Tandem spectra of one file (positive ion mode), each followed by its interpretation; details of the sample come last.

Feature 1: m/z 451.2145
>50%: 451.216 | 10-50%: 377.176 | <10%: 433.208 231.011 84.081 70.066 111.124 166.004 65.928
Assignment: Best ion formula, uncertain: C17H35N6O4S2+. This ion alone may not settle the call. Eluted at 29 s.

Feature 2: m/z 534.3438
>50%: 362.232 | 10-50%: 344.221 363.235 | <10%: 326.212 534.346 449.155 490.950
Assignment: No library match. Formula candidates: C31H52NO2S2+ (85% of fragment height). Eluted at 269 s.

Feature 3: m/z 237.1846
>50%: 237.185 [C15H25O2+ precursor] | 10-50%: 177.164 [C13H21+ (loss of C2H4O2)] 177.127 [C12H17O+ (loss of C3H8O)] 93.070 [C7H9+] 79.055 [C6H7+] 95.086 [C7H11+] 67.055 [C5H7+] | <10%: 81.071 [C6H9+] 121.065 [C8H9O+] 117.070 [C9H9+] 107.050 [C7H7O+] 107.086 [C8H11+] 167.071 181.101
Assignment: Likely formula C15H24O2 ([M+H]+, ion C15H25O2+). Eluted at 255 s.

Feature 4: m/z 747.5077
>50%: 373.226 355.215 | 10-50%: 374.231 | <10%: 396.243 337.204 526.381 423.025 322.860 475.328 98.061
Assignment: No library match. Formula candidates: C42H72N2O7P+ (88% of fragment height). Small ions: 98.061 C5H8NO+. Eluted at 323 s.

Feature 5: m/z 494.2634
>50%: 494.261 [C26H37N3NaO5+ precursor] | 10-50%: 70.066 [C4H8N+] 86.097 [C5H12N+] | <10%: 72.081 [C4H10N+] 149.987 232.843 294.771 235.858 54.085
Assignment: Likely formula C26H37N3O5 ([M+Na]+, ion C26H37N3NaO5+). Class: Phenols. This ion alone may not settle the call. Eluted at 172 s.

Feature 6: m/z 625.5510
>50%: 115.087 [C5H11N2O+] | 10-50%: 70.066 [C4H8N+] 383.326 [C22H43N2O3+] 365.316 [C22H41N2O2+] 116.071 [C5H10NO2+] | <10%: 365.776 353.373 251.237 [C17H31O+] 351.300 [C21H39N2O2+] 385.132 101.080 186.781 269.283 171.017
Assignment: Likely formula C37H72N2O5 ([M+H]+, ion C37H73N2O5+). Class: Carboxylic acids and derivatives. Eluted at 518 s.
Structure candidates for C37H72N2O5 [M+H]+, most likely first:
- Ornithine-containing lipid, CC(C)CCCCCCCCCCCC(=O)OC(CCCCCCCCCCCC(C)C)CC(=O)NC(CCCN)C(=O)O, p=19%
- CCCCCCCCCCCCCCC(CC(=O)NC(CCCN)C(=O)O)OC(=O)CCCCCCCCCCCC(C)C (in silico), p=5%
- something else, p=76%

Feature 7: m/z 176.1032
>50%: 140.107 70.066 [C4H8N+] 101.060 [C5H9O2+ (loss of CH5N3O)] | 10-50%: 131.019 112.112 159.076 [C6H11N2O3+ (loss of NH3)] 116.071 [C5H10NO2+ (loss of CH4N2O)] 158.118 60.056 58.066 [C3H8N+] 76.076 [C3H10NO+] 113.071 [C5H9N2O+ (loss of CH5NO2)] 55.055 [C4H7+] 149.029
Assignment: Likely formula C6H13N3O3 ([M+H]+, ion C6H14N3O3+). Eluted at 20 s.
Structure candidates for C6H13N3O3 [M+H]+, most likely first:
- Citrulline, NC(=O)NCCCC(N)C(=O)O, p=29%
- 5-Guanidino-2-hydroxypentanoic acid, N=C(N)NCCCC(O)C(=O)O, p=11%
- something else, p=60%

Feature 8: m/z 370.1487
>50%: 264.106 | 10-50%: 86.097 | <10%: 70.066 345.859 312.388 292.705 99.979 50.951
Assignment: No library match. Formula: undetermined. Small ions: 86.097 C5H12N+, 70.066 C4H8N+. Eluted at 170 s.

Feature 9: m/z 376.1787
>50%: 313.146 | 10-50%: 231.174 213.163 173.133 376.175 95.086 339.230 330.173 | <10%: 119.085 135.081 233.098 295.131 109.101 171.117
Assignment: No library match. Formula candidates: C20H27ClN3O2+ (84% of fragment height); C17H30NO6S+ (70% of fragment height). If right, neutral C20H26ClN3O2, [M+H]+. If C20H27ClN3O2+: fragment formulas: 330.173 C19H25ClN3+, 313.146 C19H22ClN2+, 213.163 C16H21+, 173.133 C13H17+, 171.117 C13H15+, 135.081 C9H11O+, 119.085 C9H11+, 109.101 C8H13+, 95.086 C7H11+. Neutral losses: CH2O2 to 330.173. Eluted at 215 s.

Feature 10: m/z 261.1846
>50%: 215.179 [C16H23+ (loss of CH2O2)] 261.185 [C17H25O2+ precursor] | 10-50%: 165.054 159.117 [C12H15+] 119.049 [C8H7O+] 243.102 148.052 [C9H8O2+•] 243.138 147.044 [C9H7O2+] 145.101 [C11H13+] 133.101 [C10H13+] 91.055 [C7H7+] 137.060 [C8H9O2+] 95.050 [C6H7O+]
Assignment: Likely formula C17H24O2 ([M+H]+, ion C17H25O2+). Eluted at 248 s.

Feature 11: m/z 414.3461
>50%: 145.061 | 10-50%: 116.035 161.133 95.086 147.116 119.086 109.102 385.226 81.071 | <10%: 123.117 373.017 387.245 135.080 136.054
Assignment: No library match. Formula: undetermined. Small ions: 161.133 C12H17+, 147.116 C11H15+, 145.061 C5H9N2O3+, 123.117 C9H15+, 119.086 C9H11+, 116.035 C4H6NO3+, 109.102 C8H13+, 95.086 C7H11+, 81.071 C6H9+. Eluted at 378 s.

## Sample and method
Species: Rattus norvegicus
Acquired on: Q Exactive
Preparation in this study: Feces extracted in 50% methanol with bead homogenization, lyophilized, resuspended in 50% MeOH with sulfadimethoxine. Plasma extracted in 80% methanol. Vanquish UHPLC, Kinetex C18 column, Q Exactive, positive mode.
Extract: methanol-water methanol-water (1:1)
Strain: Sprague Dawley
Treatment: control diet
Time: time point 2
Method: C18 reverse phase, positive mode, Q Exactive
Material: feces
Latitude and longitude as deposited: 42.06 N, 87.67 W
Study: ONR Primary - Stool and Plasma
